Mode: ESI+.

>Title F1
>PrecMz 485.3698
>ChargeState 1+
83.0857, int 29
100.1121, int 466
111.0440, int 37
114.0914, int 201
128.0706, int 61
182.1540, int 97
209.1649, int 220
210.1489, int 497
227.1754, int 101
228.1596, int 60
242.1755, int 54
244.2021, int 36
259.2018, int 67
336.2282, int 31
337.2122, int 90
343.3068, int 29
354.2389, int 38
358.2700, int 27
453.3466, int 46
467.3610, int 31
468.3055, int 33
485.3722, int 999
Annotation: Ion C25H49N4O5+, likely [M+H]+ of C25H48N4O5; structure open. This scan alone may not settle the call. Confidence 0.92. RT = 275 s.
Assigned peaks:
- 83.0857 C6H11+
- 100.1121 C6H14N+
- 111.0440 C6H7O2+
- 114.0914 C6H12NO+
- 128.0706 C6H10NO2+
- 182.1540 C11H20NO+
- 209.1649 C12H21N2O+
- 210.1489 C12H20NO2+
- 227.1754 C12H23N2O2+
- 228.1596 C12H22NO3+
- 242.1755 C13H24NO3+
- 244.2021 C12H26N3O2+
- 259.2018 C13H27N2O3+
- 343.3068 C18H39N4O2+
- 354.2389 C18H32N3O4+
- 358.2700 C18H36N3O4+
- 467.3610 C25H47N4O4+ loss of H2O
- 485.3722 C25H49N4O5+ precursor

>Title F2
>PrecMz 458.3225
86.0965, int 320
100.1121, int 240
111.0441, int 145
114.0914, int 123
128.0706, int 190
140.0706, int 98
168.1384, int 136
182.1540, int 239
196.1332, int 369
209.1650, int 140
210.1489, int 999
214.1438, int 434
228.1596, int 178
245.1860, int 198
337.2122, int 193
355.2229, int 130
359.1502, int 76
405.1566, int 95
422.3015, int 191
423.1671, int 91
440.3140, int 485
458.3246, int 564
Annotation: Ion C23H44N3O6+, likely [M+H]+ of C23H43N3O6; structure open. Confidence 0.89. RT = 275 s.
Assigned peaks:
- 86.0965 C5H12N+
- 100.1121 C6H14N+
- 111.0441 C6H7O2+
- 114.0914 C6H12NO+
- 128.0706 C6H10NO2+
- 140.0706 C7H10NO2+
- 168.1384 C10H18NO+
- 182.1540 C11H20NO+
- 196.1332 C11H18NO2+
- 209.1650 C12H21N2O+
- 210.1489 C12H20NO2+
- 214.1438 C11H20NO3+
- 228.1596 C12H22NO3+
- 245.1860 C12H25N2O3+
- 355.2229 C18H31N2O5+
- 422.3015 C23H40N3O4+ loss of 2 H2O
- 458.3246 C23H44N3O6+ precursor

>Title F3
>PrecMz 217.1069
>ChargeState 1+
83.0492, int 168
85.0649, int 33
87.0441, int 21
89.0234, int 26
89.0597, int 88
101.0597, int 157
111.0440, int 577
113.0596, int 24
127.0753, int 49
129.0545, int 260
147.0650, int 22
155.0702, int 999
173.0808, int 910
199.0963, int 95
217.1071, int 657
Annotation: [M+H]+ of C10H16O5; a weak lead is Lactone G (AA-DEG), O=C1CCCCC(=O)OCCOCCO1 or something close to it. Confidence 0.63. RT = 277 s.
Structure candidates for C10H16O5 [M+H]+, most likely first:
- Lactone G (AA-DEG), O=C1CCCCC(=O)OCCOCCO1 (45%)
- none of these (55%)
Assigned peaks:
- 83.0492 C5H7O+
- 89.0597 C4H9O2+
- 101.0597 C5H9O2+
- 111.0440 C6H7O2+
- 127.0753 C7H11O2+ loss of C3H6O3
- 129.0545 C6H9O3+ loss of C4H8O2
- 155.0702 C8H11O3+ loss of C2H6O2
- 173.0808 C8H13O4+ loss of C2H4O
- 199.0963 C10H15O4+ loss of H2O
- 217.1071 C10H17O5+ precursor

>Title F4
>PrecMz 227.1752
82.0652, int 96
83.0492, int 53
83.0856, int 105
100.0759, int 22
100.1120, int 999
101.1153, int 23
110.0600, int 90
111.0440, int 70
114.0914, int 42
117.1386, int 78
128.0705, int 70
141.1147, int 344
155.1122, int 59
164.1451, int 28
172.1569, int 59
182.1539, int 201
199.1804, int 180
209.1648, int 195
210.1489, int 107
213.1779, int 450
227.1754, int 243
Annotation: Ion C12H23N2O2+, likely [M+H]+ of C12H22N2O2; structure open. Confidence 0.74. RT = 277 s.
Structure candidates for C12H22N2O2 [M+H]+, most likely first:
- 1,8-diazacyclotetradecane-2,7-dione, O=C1CCCCC(=O)NCCCCCCN1 (23%)
- none of these (77%)
Assigned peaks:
- 82.0652 C5H8N+
- 83.0492 C5H7O+
- 83.0856 C6H11+
- 100.1120 C6H14N+
- 110.0600 C6H8NO+
- 111.0440 C6H7O2+
- 114.0914 C6H12NO+
- 117.1386 C6H17N2+
- 128.0705 C6H10NO2+ loss of C6H13N
- 182.1539 C11H20NO+ loss of CH3NO
- 199.1804 C11H23N2O+ loss of CO
- 209.1648 C12H21N2O+ loss of H2O
- 210.1489 C12H20NO2+ loss of NH3
- 227.1754 C12H23N2O2+ precursor

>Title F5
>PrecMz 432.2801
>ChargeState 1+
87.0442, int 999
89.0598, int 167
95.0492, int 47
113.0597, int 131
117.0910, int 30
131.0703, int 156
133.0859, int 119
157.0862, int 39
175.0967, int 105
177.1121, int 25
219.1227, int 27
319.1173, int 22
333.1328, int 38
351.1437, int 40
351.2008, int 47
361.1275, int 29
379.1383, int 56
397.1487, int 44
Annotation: [M+NH4]+ of C18H38O10, probably Nonaethylene glycol, OCCOCCOCCOCCOCCOCCOCCOCCOCCO. Likely class: Organooxygen compounds. Confidence 0.77. RT = 277 s.
Structure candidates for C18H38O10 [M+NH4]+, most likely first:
- Nonaethylene glycol, OCCOCCOCCOCCOCCOCCOCCOCCOCCO (77%)
- none of these (23%)
Assigned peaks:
- 87.0442 C4H7O2+
- 89.0598 C4H9O2+
- 95.0492 C6H7O+
- 113.0597 C6H9O2+
- 131.0703 C6H11O3+
- 133.0859 C6H13O3+
- 175.0967 C8H15O4+
- 351.2008 C16H31O8+ loss of C2H11NO2

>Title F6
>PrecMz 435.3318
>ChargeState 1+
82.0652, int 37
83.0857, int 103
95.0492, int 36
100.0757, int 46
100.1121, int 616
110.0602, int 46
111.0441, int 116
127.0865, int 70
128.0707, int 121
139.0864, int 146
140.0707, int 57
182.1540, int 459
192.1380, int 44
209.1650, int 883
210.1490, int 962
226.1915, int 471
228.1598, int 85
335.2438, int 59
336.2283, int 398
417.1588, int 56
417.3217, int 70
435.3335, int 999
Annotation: Ion C24H43N4O3+, likely [M+H]+ of C24H42N4O3; structure open. Confidence 0.73. RT = 280 s.
Assigned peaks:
- 83.0857 C6H11+
- 100.0757 C5H10NO+
- 100.1121 C6H14N+
- 110.0602 C6H8NO+
- 111.0441 C6H7O2+
- 127.0865 C6H11N2O+
- 128.0707 C6H10NO2+
- 139.0864 C7H11N2O+
- 140.0707 C7H10NO2+
- 182.1540 C11H20NO+
- 192.1380 C12H18NO+
- 209.1650 C12H21N2O+
- 210.1490 C12H20NO2+
- 226.1915 C12H24N3O+
- 228.1598 C12H22NO3+
- 335.2438 C18H31N4O2+
- 336.2283 C18H30N3O3+ loss of C6H13N
- 417.3217 C24H41N4O2+ loss of H2O
- 435.3335 C24H43N4O3+ precursor

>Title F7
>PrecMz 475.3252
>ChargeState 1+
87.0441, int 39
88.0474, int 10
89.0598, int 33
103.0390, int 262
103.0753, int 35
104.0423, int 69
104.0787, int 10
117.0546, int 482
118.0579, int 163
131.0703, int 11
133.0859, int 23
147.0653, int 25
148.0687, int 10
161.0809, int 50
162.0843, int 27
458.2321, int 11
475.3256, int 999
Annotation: Ion C24H44N4NaO4+, likely [M+Na]+ of C24H44N4O4; structure open. This ion alone may not settle the call. Confidence 0.85. RT = 284 s.
Assigned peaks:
- 87.0441 C4H7O2+
- 103.0390 C4H7O3+
- 103.0753 C5H11O2+
- 117.0546 C5H9O3+
- 147.0653 C6H11O4+
- 161.0809 C7H13O4+
- 475.3256 C24H44N4NaO4+ precursor

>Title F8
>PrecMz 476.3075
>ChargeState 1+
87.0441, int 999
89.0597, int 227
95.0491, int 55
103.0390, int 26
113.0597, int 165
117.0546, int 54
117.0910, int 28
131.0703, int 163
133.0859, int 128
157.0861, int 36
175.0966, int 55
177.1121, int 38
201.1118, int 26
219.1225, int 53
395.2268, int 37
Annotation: [M+NH4]+ of C20H42O11, probably decaethylene glycol, OCCOCCOCCOCCOCCOCCOCCOCCOCCOCCO. Likely class: Organooxygen compounds. Confidence 0.73. RT = 285 s.
Structure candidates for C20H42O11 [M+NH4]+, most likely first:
- decaethylene glycol, OCCOCCOCCOCCOCCOCCOCCOCCOCCOCCO (73%)
- COC(COCCOCCOCCOCCOCCOCCOCCOCCO)OC (3%)
- none of these (24%)
Assigned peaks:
- 87.0441 C4H7O2+
- 89.0597 C4H9O2+
- 95.0491 C6H7O+
- 113.0597 C6H9O2+
- 117.0546 C5H9O3+
- 131.0703 C6H11O3+
- 133.0859 C6H13O3+
- 175.0966 C8H15O4+
- 219.1225 C10H19O5+

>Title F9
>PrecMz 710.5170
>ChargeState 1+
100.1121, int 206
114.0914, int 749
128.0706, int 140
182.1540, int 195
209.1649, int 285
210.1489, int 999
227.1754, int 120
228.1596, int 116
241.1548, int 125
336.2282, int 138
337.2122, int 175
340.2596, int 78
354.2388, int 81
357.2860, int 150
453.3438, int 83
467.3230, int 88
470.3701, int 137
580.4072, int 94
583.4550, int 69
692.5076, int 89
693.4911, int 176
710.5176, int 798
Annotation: Tentative composition C36H68N7O7+. Confidence 0.51. RT = 286 s.
Assigned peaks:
- 100.1121 C6H14N+
- 114.0914 C6H12NO+
- 128.0706 C6H10NO2+
- 182.1540 C11H20NO+
- 209.1649 C12H21N2O+
- 210.1489 C12H20NO2+
- 227.1754 C12H23N2O2+
- 228.1596 C12H22NO3+
- 241.1548 C12H21N2O3+
- 336.2282 C18H30N3O3+
- 337.2122 C18H29N2O4+
- 340.2596 C18H34N3O3+
- 354.2388 C18H32N3O4+
- 357.2860 C18H37N4O3+
- 453.3438 C24H45N4O4+
- 467.3230 C24H43N4O5+
- 470.3701 C24H48N5O4+
- 580.4072 C30H54N5O6+
- 692.5076 C36H66N7O6+ loss of H2O
- 693.4911 C36H65N6O7+ loss of NH3
- 710.5176 C36H68N7O7+ precursor

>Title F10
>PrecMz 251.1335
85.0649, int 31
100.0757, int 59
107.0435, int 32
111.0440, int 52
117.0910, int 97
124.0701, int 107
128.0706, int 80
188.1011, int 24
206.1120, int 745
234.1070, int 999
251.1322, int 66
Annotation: Tentative composition C11H22ClN2O2+. What was isolated is the M+2 isotope of that ion. RT = 290 s

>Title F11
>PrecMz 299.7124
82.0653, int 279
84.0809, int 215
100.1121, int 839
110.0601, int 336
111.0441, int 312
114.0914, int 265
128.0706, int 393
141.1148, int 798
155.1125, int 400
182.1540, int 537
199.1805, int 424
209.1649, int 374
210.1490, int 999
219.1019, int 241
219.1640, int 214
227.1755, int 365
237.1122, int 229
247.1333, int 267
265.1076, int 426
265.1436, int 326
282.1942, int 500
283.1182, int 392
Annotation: Fragments with one fitting formula: 84.0809 C5H10N+, 82.0653 C5H8N+. RT = 295 s

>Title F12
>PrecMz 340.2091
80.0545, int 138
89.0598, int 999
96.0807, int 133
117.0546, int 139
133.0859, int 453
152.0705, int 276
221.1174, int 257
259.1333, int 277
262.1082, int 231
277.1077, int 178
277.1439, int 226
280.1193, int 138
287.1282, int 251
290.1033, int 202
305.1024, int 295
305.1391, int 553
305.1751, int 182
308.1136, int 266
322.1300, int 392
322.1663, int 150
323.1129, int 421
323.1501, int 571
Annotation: Fragments with one fitting formula: 133.0859 C6H13O3+, 117.0546 C5H9O3+, 96.0807 C6H10N+, 89.0598 C4H9O2+. RT = 295 s

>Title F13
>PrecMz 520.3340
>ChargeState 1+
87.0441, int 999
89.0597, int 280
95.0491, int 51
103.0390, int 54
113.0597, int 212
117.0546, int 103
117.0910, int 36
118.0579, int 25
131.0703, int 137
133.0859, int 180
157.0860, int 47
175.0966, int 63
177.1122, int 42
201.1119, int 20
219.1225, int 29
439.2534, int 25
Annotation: [M+NH4]+ of C22H46O12, probably undecaethylene glycol, OCCOCCOCCOCCOCCOCCOCCOCCOCCOCCOCCO. Likely class: Organooxygen compounds. Confidence 0.71. RT = 296 s.
Structure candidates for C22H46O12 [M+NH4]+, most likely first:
- undecaethylene glycol, OCCOCCOCCOCCOCCOCCOCCOCCOCCOCCOCCO (71%)
- none of these (29%)
Assigned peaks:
- 87.0441 C4H7O2+
- 89.0597 C4H9O2+
- 95.0491 C6H7O+
- 103.0390 C4H7O3+
- 113.0597 C6H9O2+
- 117.0546 C5H9O3+
- 131.0703 C6H11O3+
- 133.0859 C6H13O3+
- 157.0860 C8H13O3+
- 175.0966 C8H15O4+
- 177.1122 C8H17O4+

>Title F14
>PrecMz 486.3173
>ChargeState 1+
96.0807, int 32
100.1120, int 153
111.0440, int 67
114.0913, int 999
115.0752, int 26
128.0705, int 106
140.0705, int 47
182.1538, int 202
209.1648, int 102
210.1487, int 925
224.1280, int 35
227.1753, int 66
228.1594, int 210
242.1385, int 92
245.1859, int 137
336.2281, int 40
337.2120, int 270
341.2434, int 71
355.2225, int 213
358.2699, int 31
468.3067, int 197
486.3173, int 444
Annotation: [M+H]+ of C24H43N3O7; a weak lead is O=C(O)CCCCCNC(=O)CCCCCNC(=O)CCCCCNC(=O)CCCCC(=O)O or something close to it. Likely class: Carboxylic acids and derivatives. Confidence 0.51. RT = 297 s.
Structure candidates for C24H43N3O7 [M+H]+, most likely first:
- O=C(O)CCCCCNC(=O)CCCCCNC(=O)CCCCCNC(=O)CCCCC(=O)O (18%)
- none of these (82%)
Assigned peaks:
- 100.1120 C6H14N+
- 111.0440 C6H7O2+
- 114.0913 C6H12NO+
- 128.0705 C6H10NO2+
- 140.0705 C7H10NO2+
- 182.1538 C11H20NO+
- 209.1648 C12H21N2O+
- 210.1487 C12H20NO2+
- 227.1753 C12H23N2O2+
- 228.1594 C12H22NO3+
- 242.1385 C12H20NO4+
- 245.1859 C12H25N2O3+
- 336.2281 C18H30N3O3+
- 337.2120 C18H29N2O4+
- 341.2434 C18H33N2O4+
- 355.2225 C18H31N2O5+
- 468.3067 C24H42N3O6+ loss of H2O
- 486.3173 C24H44N3O7+ precursor

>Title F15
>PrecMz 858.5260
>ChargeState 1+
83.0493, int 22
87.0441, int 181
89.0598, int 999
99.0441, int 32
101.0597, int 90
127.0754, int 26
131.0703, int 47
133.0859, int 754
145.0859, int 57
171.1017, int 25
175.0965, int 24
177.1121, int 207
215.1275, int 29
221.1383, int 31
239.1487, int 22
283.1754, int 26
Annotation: Tentative composition C37H80NO20+. Confidence 0.69. RT = 300 s.
Assigned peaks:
- 87.0441 C4H7O2+
- 89.0598 C4H9O2+
- 101.0597 C5H9O2+
- 131.0703 C6H11O3+
- 133.0859 C6H13O3+
- 145.0859 C7H13O3+
- 177.1121 C8H17O4+

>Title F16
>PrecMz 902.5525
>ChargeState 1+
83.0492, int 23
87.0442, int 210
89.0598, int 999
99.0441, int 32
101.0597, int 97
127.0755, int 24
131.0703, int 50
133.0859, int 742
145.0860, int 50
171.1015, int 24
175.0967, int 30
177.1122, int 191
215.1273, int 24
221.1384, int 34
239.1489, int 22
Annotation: Tentative composition C39H84NO21+. Confidence 0.61. RT = 306 s.
Assigned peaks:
- 87.0442 C4H7O2+
- 89.0598 C4H9O2+
- 101.0597 C5H9O2+
- 131.0703 C6H11O3+
- 133.0859 C6H13O3+
- 145.0860 C7H13O3+
- 177.1122 C8H17O4+

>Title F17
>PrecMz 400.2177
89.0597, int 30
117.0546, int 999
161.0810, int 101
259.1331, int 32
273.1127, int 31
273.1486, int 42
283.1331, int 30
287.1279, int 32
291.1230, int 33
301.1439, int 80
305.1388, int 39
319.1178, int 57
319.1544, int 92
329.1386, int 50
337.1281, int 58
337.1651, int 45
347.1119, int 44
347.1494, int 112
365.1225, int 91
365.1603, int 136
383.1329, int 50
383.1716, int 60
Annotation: [M+NH4]+ of C16H30O10; a weak lead is COC(=O)COCCOCCOCCOCCOCCOCC(=O)OC or something close to it. Confidence 0.51. RT = 309 s.
Structure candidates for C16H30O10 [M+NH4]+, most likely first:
- COC(=O)COCCOCCOCCOCCOCCOCC(=O)OC (7%)
- O=C(O)CCOCCOCCOCCOCCOCCOCCC(=O)O (7%)
- none of these (86%)
Assigned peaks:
- 117.0546 C5H9O3+
- 161.0810 C7H13O4+

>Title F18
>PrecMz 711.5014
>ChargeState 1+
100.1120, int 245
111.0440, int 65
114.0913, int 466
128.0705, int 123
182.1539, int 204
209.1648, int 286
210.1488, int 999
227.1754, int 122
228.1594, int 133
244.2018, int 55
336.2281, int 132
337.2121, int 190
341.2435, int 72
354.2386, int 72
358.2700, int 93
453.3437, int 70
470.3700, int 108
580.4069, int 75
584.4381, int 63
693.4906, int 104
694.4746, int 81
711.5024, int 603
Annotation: Ion C36H67N6O8+, likely [M+H]+ of C36H66N6O8; structure open. Confidence 0.72. RT = 311 s.
Assigned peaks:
- 100.1120 C6H14N+
- 111.0440 C6H7O2+
- 114.0913 C6H12NO+
- 128.0705 C6H10NO2+
- 182.1539 C11H20NO+
- 209.1648 C12H21N2O+
- 210.1488 C12H20NO2+
- 227.1754 C12H23N2O2+
- 228.1594 C12H22NO3+
- 244.2018 C12H26N3O2+
- 336.2281 C18H30N3O3+
- 337.2121 C18H29N2O4+
- 341.2435 C18H33N2O4+
- 354.2386 C18H32N3O4+
- 358.2700 C18H36N3O4+
- 470.3700 C24H48N5O4+
- 580.4069 C30H54N5O6+
- 584.4381 C30H58N5O6+
- 693.4906 C36H65N6O7+ loss of H2O
- 694.4746 C36H64N5O8+ loss of NH3
- 711.5024 C36H67N6O8+ precursor

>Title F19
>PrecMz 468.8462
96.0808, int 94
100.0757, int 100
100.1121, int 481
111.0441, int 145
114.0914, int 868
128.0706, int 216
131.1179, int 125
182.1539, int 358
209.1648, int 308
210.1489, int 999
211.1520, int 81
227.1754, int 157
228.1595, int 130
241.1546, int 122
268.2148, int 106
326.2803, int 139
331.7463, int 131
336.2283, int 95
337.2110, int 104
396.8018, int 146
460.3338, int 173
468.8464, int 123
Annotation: Fragments with one fitting formula: 131.1179 C6H15N2O+, 128.0706 C6H10NO2+, 114.0914 C6H12NO+, 111.0441 C6H7O2+, 100.1121 C6H14N+, 100.0757 C5H10NO+, 96.0808 C6H10N+. RT = 314 s

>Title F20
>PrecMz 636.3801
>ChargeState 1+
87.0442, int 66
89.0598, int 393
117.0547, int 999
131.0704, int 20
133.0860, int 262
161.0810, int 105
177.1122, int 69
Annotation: [M+NH4]+ of C27H54O15, probably COC(=O)COCCOCCOCCOCCOCCOCCOCCOCCOCCOCCOCCOCCO. Confidence 0.74. RT = 317 s.
Structure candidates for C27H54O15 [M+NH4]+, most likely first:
- COC(=O)COCCOCCOCCOCCOCCOCCOCCOCCOCCOCCOCCOCCO (74%)
- O=C(O)CCOCCOCCOCCOCCOCCOCCOCCOCCOCCOCCOCCOCCO (6%)
- none of these (20%)
Assigned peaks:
- 87.0442 C4H7O2+
- 89.0598 C4H9O2+
- 117.0547 C5H9O3+
- 133.0860 C6H13O3+
- 161.0810 C7H13O4+
- 177.1122 C8H17O4+

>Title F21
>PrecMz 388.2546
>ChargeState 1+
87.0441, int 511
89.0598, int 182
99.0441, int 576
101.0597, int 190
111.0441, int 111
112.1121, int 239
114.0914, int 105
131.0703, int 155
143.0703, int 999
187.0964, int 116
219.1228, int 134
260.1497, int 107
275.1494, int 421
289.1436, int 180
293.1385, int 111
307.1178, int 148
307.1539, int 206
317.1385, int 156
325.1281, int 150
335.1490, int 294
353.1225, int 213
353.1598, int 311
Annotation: Tentative composition C16H38NO9+. Confidence 0.58. RT = 317 s.
Assigned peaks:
- 87.0441 C4H7O2+
- 89.0598 C4H9O2+
- 99.0441 C5H7O2+
- 101.0597 C5H9O2+
- 111.0441 C6H7O2+
- 131.0703 C6H11O3+
- 143.0703 C7H11O3+
- 187.0964 C9H15O4+
- 275.1494 C13H23O6+

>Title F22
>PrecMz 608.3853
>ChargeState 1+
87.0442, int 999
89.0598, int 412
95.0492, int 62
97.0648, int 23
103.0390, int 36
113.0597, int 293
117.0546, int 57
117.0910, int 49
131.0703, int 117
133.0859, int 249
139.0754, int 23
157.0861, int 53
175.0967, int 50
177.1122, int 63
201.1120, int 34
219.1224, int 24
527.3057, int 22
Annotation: [M+NH4]+ of C26H54O14, probably HO-PEG13-OH, OCCOCCOCCOCCOCCOCCOCCOCCOCCOCCOCCOCCOCCO. Confidence 0.79. RT = 318 s.
Structure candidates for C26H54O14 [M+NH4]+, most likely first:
- HO-PEG13-OH, OCCOCCOCCOCCOCCOCCOCCOCCOCCOCCOCCOCCOCCO (79%)
- none of these (21%)
Assigned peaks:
- 87.0442 C4H7O2+
- 89.0598 C4H9O2+
- 95.0492 C6H7O+
- 113.0597 C6H9O2+
- 117.0546 C5H9O3+
- 117.0910 C6H13O2+
- 131.0703 C6H11O3+
- 133.0859 C6H13O3+
- 157.0861 C8H13O3+
- 175.0967 C8H15O4+
- 177.1122 C8H17O4+

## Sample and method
Source given for the study: environmental samples
Instrument: Q Exactive
Study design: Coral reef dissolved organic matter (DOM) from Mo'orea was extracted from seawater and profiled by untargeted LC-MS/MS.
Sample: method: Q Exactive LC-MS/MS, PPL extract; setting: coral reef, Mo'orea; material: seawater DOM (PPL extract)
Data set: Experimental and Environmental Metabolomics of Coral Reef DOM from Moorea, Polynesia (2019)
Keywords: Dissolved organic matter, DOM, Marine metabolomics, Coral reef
